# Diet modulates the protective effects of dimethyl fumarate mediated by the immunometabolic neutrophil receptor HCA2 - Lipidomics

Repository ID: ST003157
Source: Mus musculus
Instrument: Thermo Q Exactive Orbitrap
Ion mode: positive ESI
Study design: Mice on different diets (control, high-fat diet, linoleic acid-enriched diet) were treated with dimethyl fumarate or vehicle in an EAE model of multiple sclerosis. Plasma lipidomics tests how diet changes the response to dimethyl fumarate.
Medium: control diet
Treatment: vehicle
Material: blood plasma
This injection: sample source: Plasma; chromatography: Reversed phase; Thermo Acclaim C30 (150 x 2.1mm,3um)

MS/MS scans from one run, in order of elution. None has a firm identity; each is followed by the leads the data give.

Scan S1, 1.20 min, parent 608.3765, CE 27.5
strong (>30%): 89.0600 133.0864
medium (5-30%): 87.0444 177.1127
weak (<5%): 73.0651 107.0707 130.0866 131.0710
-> Small ions: 89.0600 C4H9O2+, 87.0444 C4H7O2+. Candidate ion formulas, none certain: C33H54NO9+ (100% of fragment height).

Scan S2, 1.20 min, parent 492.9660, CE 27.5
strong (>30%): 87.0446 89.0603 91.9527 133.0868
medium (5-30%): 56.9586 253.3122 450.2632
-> Small ions: 89.0603 C4H9O2+, 87.0446 C4H7O2+.

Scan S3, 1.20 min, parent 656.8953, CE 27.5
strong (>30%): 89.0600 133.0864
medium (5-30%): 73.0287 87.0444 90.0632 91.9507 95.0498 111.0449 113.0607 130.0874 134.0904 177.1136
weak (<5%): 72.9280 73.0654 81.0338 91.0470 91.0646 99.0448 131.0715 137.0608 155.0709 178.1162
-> Small ions: 130.0874 C6H12NO2+, 113.0607 C6H9O2+, 89.0600 C4H9O2+, 87.0444 C4H7O2+, 73.0287 C3H5O2+.
